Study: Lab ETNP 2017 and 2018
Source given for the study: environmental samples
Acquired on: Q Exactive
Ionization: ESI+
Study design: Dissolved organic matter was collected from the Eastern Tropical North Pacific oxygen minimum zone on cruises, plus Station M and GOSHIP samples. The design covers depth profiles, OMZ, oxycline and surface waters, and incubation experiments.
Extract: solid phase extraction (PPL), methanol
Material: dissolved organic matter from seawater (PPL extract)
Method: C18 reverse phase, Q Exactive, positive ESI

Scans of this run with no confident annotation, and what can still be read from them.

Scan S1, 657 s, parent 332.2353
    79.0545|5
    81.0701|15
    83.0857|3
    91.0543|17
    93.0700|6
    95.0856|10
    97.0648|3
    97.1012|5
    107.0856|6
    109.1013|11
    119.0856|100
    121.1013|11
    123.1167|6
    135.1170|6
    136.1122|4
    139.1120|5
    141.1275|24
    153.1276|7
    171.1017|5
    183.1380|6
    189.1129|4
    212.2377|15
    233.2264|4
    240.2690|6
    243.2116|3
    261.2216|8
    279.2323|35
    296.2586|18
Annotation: Mass differences fit HCl to 296.2586. Fragments with one fitting formula: 153.1276 C10H17O+, 141.1275 C9H17O+, 139.1120 C9H15O+, 135.1170 C10H15+, 123.1167 C9H15+, 121.1013 C9H13+, 119.0856 C9H11+, 109.1013 C8H13+, 107.0856 C8H11+, 95.0856 C7H11+, 93.0700 C7H9+, 91.0543 C7H7+, 81.0701 C6H9+, 79.0545 C6H7+. Possible markers: 91.0543 (benzyl or tropylium).

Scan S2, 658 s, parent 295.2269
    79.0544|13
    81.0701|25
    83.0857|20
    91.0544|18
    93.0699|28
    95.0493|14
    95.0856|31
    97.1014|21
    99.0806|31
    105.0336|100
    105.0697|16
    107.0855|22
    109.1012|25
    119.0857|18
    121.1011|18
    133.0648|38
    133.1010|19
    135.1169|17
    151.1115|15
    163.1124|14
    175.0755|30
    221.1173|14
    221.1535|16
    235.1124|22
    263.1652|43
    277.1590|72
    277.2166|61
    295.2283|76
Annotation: Ion C18H31O3+, likely [M+H]+ of C18H30O3; structure open.
Peak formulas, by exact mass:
  m/z 79.0544 C6H7+
  m/z 81.0701 C6H9+
  m/z 83.0857 C6H11+
  m/z 91.0544 C7H7+
  m/z 93.0699 C7H9+
  m/z 95.0493 C6H7O+
  m/z 95.0856 C7H11+
  m/z 97.1014 C7H13+
  m/z 99.0806 C6H11O+
  m/z 105.0336 C7H5O+
  m/z 105.0697 C8H9+
  m/z 107.0855 C8H11+
  m/z 109.1012 C8H13+
  m/z 119.0857 C9H11+
  m/z 121.1011 C9H13+
  m/z 133.0648 C9H9O+
  m/z 133.1010 C10H13+
  m/z 135.1169 C10H15+
  m/z 151.1115 C10H15O+
  m/z 163.1124 C11H15O+
  m/z 221.1535 C14H21O2+ loss of C4H10O
  m/z 277.2166 C18H29O2+ loss of H2O
  m/z 295.2283 precursor

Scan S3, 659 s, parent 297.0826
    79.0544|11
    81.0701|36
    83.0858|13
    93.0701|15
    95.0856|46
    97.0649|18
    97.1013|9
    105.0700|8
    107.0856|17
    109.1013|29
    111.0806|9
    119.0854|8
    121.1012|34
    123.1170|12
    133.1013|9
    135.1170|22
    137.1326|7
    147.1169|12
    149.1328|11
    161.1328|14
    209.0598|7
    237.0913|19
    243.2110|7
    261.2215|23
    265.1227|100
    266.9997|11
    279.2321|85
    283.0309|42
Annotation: Reads as metal adduct ion. This scan alone may not settle the call.

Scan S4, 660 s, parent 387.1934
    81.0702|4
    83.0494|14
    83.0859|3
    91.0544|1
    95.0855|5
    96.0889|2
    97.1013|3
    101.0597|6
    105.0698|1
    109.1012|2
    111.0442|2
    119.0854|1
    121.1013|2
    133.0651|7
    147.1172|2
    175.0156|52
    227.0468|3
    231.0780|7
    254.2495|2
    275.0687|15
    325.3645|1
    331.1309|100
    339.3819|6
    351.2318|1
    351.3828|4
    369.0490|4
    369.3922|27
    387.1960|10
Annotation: Ion C21H27N2O5+, likely [M+H]+ of C21H26N2O5; structure open.

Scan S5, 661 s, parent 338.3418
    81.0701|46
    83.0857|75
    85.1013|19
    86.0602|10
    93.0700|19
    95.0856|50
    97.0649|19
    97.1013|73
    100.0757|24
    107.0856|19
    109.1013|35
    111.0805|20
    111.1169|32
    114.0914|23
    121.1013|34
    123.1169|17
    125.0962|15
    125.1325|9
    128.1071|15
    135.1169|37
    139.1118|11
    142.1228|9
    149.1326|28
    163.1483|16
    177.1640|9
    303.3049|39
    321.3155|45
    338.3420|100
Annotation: Ion C22H44NO+, likely [M+H]+ of C22H43NO; structure open. Likely class: Fatty Acyls.
Peak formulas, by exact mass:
  m/z 81.0701 C6H9+
  m/z 83.0857 C6H11+
  m/z 85.1013 C6H13+
  m/z 86.0602 C4H8NO+
  m/z 93.0700 C7H9+
  m/z 95.0856 C7H11+
  m/z 97.0649 C6H9O+
  m/z 97.1013 C7H13+
  m/z 100.0757 C5H10NO+
  m/z 107.0856 C8H11+
  m/z 109.1013 C8H13+
  m/z 111.0805 C7H11O+
  m/z 111.1169 C8H15+
  m/z 114.0914 C6H12NO+
  m/z 121.1013 C9H13+
  m/z 123.1169 C9H15+
  m/z 125.0962 C8H13O+
  m/z 125.1325 C9H17+
  m/z 128.1071 C7H14NO+
  m/z 135.1169 C10H15+
  m/z 139.1118 C9H15O+
  m/z 142.1228 C8H16NO+
  m/z 149.1326 C11H17+
  m/z 163.1483 C12H19+
  m/z 177.1640 C13H21+
  m/z 303.3049 C22H39+ loss of H2O + NH3
  m/z 321.3155 C22H41O+ loss of NH3
  m/z 338.3420 precursor

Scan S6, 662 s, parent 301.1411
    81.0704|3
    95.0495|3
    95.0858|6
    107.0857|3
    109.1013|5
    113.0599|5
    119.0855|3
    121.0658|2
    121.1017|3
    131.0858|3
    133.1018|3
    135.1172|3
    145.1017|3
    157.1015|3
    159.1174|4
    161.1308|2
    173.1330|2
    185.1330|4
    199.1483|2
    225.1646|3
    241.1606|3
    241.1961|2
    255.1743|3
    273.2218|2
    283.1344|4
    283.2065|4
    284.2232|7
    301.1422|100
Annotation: Tentative composition C16H22NaO4+.
Peak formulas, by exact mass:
  m/z 81.0704 C6H9+
  m/z 95.0495 C6H7O+
  m/z 95.0858 C7H11+
  m/z 107.0857 C8H11+
  m/z 109.1013 C8H13+
  m/z 113.0599 C6H9O2+
  m/z 119.0855 C9H11+
  m/z 121.0658 C8H9O+
  m/z 121.1017 C9H13+
  m/z 131.0858 C10H11+
  m/z 133.1018 C10H13+
  m/z 135.1172 C10H15+
  m/z 145.1017 C11H13+
  m/z 157.1015 C12H13+
  m/z 159.1174 C12H15+
  m/z 173.1330 C13H17+
  m/z 185.1330 C14H17+
  m/z 199.1483 C15H19+
  m/z 301.1422 precursor

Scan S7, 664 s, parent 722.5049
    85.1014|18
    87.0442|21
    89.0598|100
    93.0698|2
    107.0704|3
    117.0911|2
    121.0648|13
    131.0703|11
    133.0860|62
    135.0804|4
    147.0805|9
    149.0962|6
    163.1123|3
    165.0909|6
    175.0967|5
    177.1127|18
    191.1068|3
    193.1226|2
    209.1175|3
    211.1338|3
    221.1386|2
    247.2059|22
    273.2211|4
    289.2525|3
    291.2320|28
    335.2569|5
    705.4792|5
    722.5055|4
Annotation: Tentatively CCCCCCCCCc1ccc(OCCOCCOCCOCCOCCOCCOCCOCCOCCOCCOCCO)cc1 or a related isomer (C37H68O12, [M+NH4]+). Likely class: Phenol ethers.
Candidates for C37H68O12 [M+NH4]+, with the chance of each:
  CCCCCCCCCc1ccc(OCCOCCOCCOCCOCCOCCOCCOCCOCCOCCOCCO)cc1 (0.37)
  CCCCCCC(C)(C)c1ccc(OCCOCCOCCOCCOCCOCCOCCOCCOCCOCCOCCO)cc1 (0.11)
  CCC(C)CCC(CC)c1ccc(OCCOCCOCCOCCOCCOCCOCCOCCOCCOCCOCCO)cc1 (0.06)
  other (0.46)
Peak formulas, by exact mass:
  m/z 85.1014 C6H13+
  m/z 87.0442 C4H7O2+
  m/z 89.0598 C4H9O2+
  m/z 121.0648 C8H9O+
  m/z 131.0703 C6H11O3+
  m/z 133.0860 C6H13O3+
  m/z 147.0805 C10H11O+
  m/z 149.0962 C10H13O+
  m/z 165.0909 C10H13O2+
  m/z 175.0967 C8H15O4+
  m/z 177.1127 C8H17O4+
  m/z 247.2059 C17H27O+
  m/z 291.2320 C19H31O2+
  m/z 705.4792 C37H69O12+ loss of NH3
  m/z 722.5055 precursor

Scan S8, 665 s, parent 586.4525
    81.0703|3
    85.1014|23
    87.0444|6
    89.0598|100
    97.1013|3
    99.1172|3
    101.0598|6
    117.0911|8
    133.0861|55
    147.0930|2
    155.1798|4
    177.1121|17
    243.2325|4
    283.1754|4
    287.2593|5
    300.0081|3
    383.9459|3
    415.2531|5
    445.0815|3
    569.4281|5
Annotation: Likely CCCCCCCCCCCOCCOCCOCCOCCOCCOCCOCCOCCOCCO or a close isomer (C29H60O10, [M+NH4]+). Likely class: Organooxygen compounds.
Candidates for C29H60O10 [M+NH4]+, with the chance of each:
  CCCCCCCCCCCOCCOCCOCCOCCOCCOCCOCCOCCOCCO (0.70)
  other (0.30)
Peak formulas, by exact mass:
  m/z 85.1014 C6H13+
  m/z 87.0444 C4H7O2+
  m/z 89.0598 C4H9O2+
  m/z 101.0598 C5H9O2+
  m/z 117.0911 C6H13O2+
  m/z 133.0861 C6H13O3+
  m/z 177.1121 C8H17O4+
  m/z 243.2325 C15H31O2+
  m/z 287.2593 C17H35O3+
  m/z 415.2531 C18H39O10+
  m/z 569.4281 C29H61O10+ loss of NH3

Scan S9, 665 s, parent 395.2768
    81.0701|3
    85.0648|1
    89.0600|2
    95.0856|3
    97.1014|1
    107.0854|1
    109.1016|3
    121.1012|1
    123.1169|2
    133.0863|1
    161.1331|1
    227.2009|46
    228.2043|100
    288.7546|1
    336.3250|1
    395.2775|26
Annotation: Ion formula C21H40NaO5+; adduct and structure open. This scan alone may not settle the call.

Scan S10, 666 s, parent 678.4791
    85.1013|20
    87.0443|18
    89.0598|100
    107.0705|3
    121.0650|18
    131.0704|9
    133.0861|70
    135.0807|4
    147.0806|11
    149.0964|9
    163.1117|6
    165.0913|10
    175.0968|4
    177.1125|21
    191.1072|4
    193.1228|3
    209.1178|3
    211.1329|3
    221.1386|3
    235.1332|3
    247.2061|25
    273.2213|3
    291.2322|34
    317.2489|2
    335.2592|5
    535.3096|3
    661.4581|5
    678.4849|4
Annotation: Tentatively CCCCCCCCCc1ccc(OCCOCCOCCOCCOCCOCCOCCOCCOCCOCCO)cc1 or a related isomer (C35H64O11, [M+NH4]+). Likely class: Phenol ethers.
Candidates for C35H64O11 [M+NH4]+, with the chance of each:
  CCCCCCCCCc1ccc(OCCOCCOCCOCCOCCOCCOCCOCCOCCOCCO)cc1 (0.18)
  CCCCCCC(C)(C)c1ccc(OCCOCCOCCOCCOCCOCCOCCOCCOCCOCCO)cc1 (0.14)
  CC(C)CC(C)CC(C)c1ccc(OCCOCCOCCOCCOCCOCCOCCOCCOCCOCCO)cc1 (0.06)
  other (0.62)
Peak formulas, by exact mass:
  m/z 85.1013 C6H13+
  m/z 87.0443 C4H7O2+
  m/z 89.0598 C4H9O2+
  m/z 121.0650 C8H9O+
  m/z 131.0704 C6H11O3+
  m/z 133.0861 C6H13O3+
  m/z 147.0806 C10H11O+
  m/z 149.0964 C10H13O+
  m/z 163.1117 C11H15O+
  m/z 165.0913 C10H13O2+
  m/z 175.0968 C8H15O4+
  m/z 177.1125 C8H17O4+
  m/z 247.2061 C17H27O+
  m/z 291.2322 C19H31O2+
  m/z 335.2592 C21H35O3+
  m/z 678.4849 precursor

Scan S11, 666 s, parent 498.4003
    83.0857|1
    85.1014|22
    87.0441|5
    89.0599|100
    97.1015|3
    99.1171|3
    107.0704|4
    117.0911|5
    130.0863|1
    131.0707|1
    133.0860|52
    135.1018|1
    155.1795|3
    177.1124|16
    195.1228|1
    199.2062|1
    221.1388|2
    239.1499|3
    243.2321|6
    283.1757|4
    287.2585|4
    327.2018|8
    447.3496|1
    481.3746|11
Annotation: Tentatively CCCCCCCCCCCOCCOCCOCCOCCOCCOCCOCCO or a related isomer (C25H52O8, [M+NH4]+). Likely class: Organooxygen compounds.
Candidates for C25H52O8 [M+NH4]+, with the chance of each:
  CCCCCCCCCCCOCCOCCOCCOCCOCCOCCOCCO (0.56)
  other (0.44)
Peak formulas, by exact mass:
  m/z 85.1014 C6H13+
  m/z 87.0441 C4H7O2+
  m/z 89.0599 C4H9O2+
  m/z 117.0911 C6H13O2+
  m/z 133.0860 C6H13O3+
  m/z 177.1124 C8H17O4+
  m/z 243.2321 C15H31O2+
  m/z 283.1757 C12H27O7+
  m/z 327.2018 C14H31O8+
  m/z 481.3746 C25H53O8+ loss of NH3

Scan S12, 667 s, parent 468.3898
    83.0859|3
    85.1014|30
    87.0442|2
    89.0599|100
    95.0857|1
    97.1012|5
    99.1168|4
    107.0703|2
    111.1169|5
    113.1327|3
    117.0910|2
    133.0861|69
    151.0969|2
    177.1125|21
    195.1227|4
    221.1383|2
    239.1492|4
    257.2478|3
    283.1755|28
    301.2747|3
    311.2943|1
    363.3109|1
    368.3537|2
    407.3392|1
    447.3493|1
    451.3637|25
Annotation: Ion C24H54NO7+, likely [M+NH4]+ of C24H50O7; structure open. Likely class: Organooxygen compounds.
Candidates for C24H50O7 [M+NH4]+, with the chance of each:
  Hexaethylene glycol monododecyl ether, CCCCCCCCCCCCOCCOCCOCCOCCOCCOCCO (0.38)
  CCCCCCCCCCC(C)OCCOCCOCCOCCOCCOCCO (in silico) (0.05)
  other (0.57)
Peak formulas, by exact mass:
  m/z 85.1014 C6H13+
  m/z 97.1012 C7H13+
  m/z 99.1168 C7H15+
  m/z 111.1169 C8H15+
  m/z 239.1492 C10H23O6+
  m/z 283.1755 C12H27O7+
  m/z 451.3637 C24H51O7+ loss of NH3

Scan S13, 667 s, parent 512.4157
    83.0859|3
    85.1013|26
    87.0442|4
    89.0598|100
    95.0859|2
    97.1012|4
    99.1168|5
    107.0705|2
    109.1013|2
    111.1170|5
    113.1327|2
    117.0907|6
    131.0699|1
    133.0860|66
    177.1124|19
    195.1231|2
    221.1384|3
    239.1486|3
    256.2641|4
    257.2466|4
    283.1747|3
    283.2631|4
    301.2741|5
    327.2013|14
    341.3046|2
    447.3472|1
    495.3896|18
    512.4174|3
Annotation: Likely Dodecylheptaglycol, CCCCCCCCCCCCOCCOCCOCCOCCOCCOCCOCCO or a close isomer (C26H54O8, [M+NH4]+). Likely class: Organooxygen compounds.
Candidates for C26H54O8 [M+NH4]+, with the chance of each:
  Dodecylheptaglycol, CCCCCCCCCCCCOCCOCCOCCOCCOCCOCCOCCO (0.70)
  other (0.30)
Peak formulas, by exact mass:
  m/z 85.1013 C6H13+
  m/z 87.0442 C4H7O2+
  m/z 89.0598 C4H9O2+
  m/z 97.1012 C7H13+
  m/z 99.1168 C7H15+
  m/z 111.1170 C8H15+
  m/z 117.0907 C6H13O2+
  m/z 133.0860 C6H13O3+
  m/z 177.1124 C8H17O4+
  m/z 256.2641 C16H34NO+
  m/z 327.2013 C14H31O8+
  m/z 495.3896 C26H55O8+ loss of NH3
  m/z 512.4174 precursor

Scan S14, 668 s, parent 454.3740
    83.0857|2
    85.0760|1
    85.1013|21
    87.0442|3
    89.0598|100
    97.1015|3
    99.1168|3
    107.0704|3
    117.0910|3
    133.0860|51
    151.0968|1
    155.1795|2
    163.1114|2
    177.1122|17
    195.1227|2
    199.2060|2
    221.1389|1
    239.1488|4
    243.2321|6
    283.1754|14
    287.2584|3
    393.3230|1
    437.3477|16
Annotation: Tentatively CCCCCCCCCCCOCCOCCOCCOCCOCCOCCO or a related isomer (C23H48O7, [M+NH4]+). Likely class: Organooxygen compounds.
Candidates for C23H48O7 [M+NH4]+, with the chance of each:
  CCCCCCCCCCCOCCOCCOCCOCCOCCOCCO (0.66)
  other (0.34)
Peak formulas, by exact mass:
  m/z 85.1013 C6H13+
  m/z 89.0598 C4H9O2+
  m/z 133.0860 C6H13O3+
  m/z 177.1122 C8H17O4+
  m/z 239.1488 C10H23O6+
  m/z 243.2321 C15H31O2+
  m/z 283.1754 C12H27O7+
  m/z 437.3477 C23H49O7+ loss of NH3

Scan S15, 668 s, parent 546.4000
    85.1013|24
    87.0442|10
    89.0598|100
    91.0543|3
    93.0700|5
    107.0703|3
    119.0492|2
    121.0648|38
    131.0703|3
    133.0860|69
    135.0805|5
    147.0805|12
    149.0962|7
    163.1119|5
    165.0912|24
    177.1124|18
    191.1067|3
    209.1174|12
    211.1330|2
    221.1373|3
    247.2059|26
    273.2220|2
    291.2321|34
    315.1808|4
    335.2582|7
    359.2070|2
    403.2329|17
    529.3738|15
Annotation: Tentatively CCCCCCCCCc1ccc(OCCOCCOCCOCCOCCOCCOCCO)cc1 or a related isomer (C29H52O8, [M+NH4]+). Likely class: Benzene and substituted derivatives.
Candidates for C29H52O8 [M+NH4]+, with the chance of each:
  CCCCCCCCCc1ccc(OCCOCCOCCOCCOCCOCCOCCO)cc1 (0.22)
  CCCCCCC(C)(C)c1ccc(OCCOCCOCCOCCOCCOCCOCCO)cc1 (0.18)
  other (0.60)
Peak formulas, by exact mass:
  m/z 85.1013 C6H13+
  m/z 87.0442 C4H7O2+
  m/z 93.0700 C7H9+
  m/z 121.0648 C8H9O+
  m/z 135.0805 C9H11O+
  m/z 147.0805 C10H11O+
  m/z 149.0962 C10H13O+
  m/z 163.1119 C11H15O+
  m/z 165.0912 C10H13O2+
  m/z 209.1174 C12H17O3+
  m/z 247.2059 C17H27O+
  m/z 291.2321 C19H31O2+
  m/z 403.2329 C20H35O8+
  m/z 529.3738 C29H53O8+ loss of NH3

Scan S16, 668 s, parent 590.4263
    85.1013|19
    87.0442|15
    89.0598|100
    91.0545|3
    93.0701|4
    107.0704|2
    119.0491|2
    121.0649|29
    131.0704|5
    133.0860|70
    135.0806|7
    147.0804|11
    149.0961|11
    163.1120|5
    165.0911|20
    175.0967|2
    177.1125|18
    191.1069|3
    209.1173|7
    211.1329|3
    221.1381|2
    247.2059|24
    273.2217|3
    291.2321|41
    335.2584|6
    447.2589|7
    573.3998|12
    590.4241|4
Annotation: Tentatively CCCCCCCCCc1ccc(OCCOCCOCCOCCOCCOCCOCCOCCO)cc1 or a related isomer (C31H56O9, [M+NH4]+). Likely class: Phenol ethers.
Candidates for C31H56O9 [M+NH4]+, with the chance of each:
  CCCCCCCCCc1ccc(OCCOCCOCCOCCOCCOCCOCCOCCO)cc1 (0.30)
  CCCCCCC(C)(C)c1ccc(OCCOCCOCCOCCOCCOCCOCCOCCO)cc1 (0.20)
  other (0.50)
Peak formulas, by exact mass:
  m/z 85.1013 C6H13+
  m/z 87.0442 C4H7O2+
  m/z 121.0649 C8H9O+
  m/z 131.0704 C6H11O3+
  m/z 135.0806 C9H11O+
  m/z 147.0804 C10H11O+
  m/z 149.0961 C10H13O+
  m/z 163.1120 C11H15O+
  m/z 165.0911 C10H13O2+
  m/z 209.1173 C12H17O3+
  m/z 247.2059 C17H27O+
  m/z 291.2321 C19H31O2+
  m/z 447.2589 C22H39O9+
  m/z 573.3998 C31H57O9+ loss of NH3
  m/z 590.4241 precursor

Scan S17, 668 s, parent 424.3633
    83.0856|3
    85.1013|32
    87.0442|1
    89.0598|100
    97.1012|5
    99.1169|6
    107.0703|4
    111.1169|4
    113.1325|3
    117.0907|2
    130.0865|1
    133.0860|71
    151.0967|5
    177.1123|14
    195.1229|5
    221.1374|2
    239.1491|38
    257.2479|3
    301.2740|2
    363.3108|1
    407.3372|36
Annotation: Likely Laureth-5, CCCCCCCCCCCCOCCOCCOCCOCCOCCO or a close isomer (C22H46O6, [M+NH4]+). Likely class: Organooxygen compounds.
Candidates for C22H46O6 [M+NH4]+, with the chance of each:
  Laureth-5, CCCCCCCCCCCCOCCOCCOCCOCCOCCO (0.82)
  other (0.18)
Peak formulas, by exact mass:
  m/z 85.1013 C6H13+
  m/z 97.1012 C7H13+
  m/z 99.1169 C7H15+
  m/z 111.1169 C8H15+
  m/z 151.0967 C6H15O4+
  m/z 195.1229 C8H19O5+
  m/z 239.1491 C10H23O6+
  m/z 407.3372 C22H47O6+ loss of NH3

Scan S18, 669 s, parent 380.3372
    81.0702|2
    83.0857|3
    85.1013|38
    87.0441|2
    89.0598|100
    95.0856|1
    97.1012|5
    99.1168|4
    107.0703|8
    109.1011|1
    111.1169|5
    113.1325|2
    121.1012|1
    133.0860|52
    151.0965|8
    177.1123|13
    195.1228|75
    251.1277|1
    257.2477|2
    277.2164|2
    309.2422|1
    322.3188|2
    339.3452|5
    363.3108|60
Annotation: Likely 3,6,9,12-Tetraoxatetracosan-1-ol, CCCCCCCCCCCCOCCOCCOCCOCCO or a close isomer (C20H42O5, [M+NH4]+). Likely class: Organooxygen compounds.
Candidates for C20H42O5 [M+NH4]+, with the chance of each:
  3,6,9,12-Tetraoxatetracosan-1-ol, CCCCCCCCCCCCOCCOCCOCCOCCO (0.83)
  2-[2-[2-[2-(3-methylundecoxy)ethoxy]ethoxy]ethoxy]ethanol, CCCCCCCCC(C)CCOCCOCCOCCOCCO (0.06)
  other (0.11)
Peak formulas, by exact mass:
  m/z 85.1013 C6H13+
  m/z 97.1012 C7H13+
  m/z 99.1168 C7H15+
  m/z 107.0703 C4H11O3+
  m/z 111.1169 C8H15+
  m/z 151.0965 C6H15O4+
  m/z 195.1228 C8H19O5+
  m/z 363.3108 C20H43O5+ loss of NH3

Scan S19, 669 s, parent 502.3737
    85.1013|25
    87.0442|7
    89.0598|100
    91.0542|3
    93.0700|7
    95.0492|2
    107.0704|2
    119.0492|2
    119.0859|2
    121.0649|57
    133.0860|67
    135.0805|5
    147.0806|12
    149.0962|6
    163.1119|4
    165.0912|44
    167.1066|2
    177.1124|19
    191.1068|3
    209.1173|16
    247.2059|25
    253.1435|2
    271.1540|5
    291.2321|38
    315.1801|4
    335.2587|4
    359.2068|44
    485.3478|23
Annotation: Tentatively CCCCCCCCCc1ccc(OCCOCCOCCOCCOCCOCCO)cc1 or a related isomer (C27H48O7, [M+NH4]+). Likely class: Benzene and substituted derivatives.
Candidates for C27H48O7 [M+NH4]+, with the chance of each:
  CCCCCCC(C)(C)c1ccc(OCCOCCOCCOCCOCCOCCO)cc1 (0.21)
  CCCCCCCCCc1ccc(OCCOCCOCCOCCOCCOCCO)cc1 (0.14)
  other (0.65)
Peak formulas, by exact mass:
  m/z 85.1013 C6H13+
  m/z 87.0442 C4H7O2+
  m/z 93.0700 C7H9+
  m/z 121.0649 C8H9O+
  m/z 135.0805 C9H11O+
  m/z 147.0806 C10H11O+
  m/z 149.0962 C10H13O+
  m/z 165.0912 C10H13O2+
  m/z 209.1173 C12H17O3+
  m/z 247.2059 C17H27O+
  m/z 271.1540 C14H23O5+
  m/z 315.1801 C16H27O6+
  m/z 359.2068 C18H31O7+
  m/z 485.3478 C27H49O7+ loss of NH3
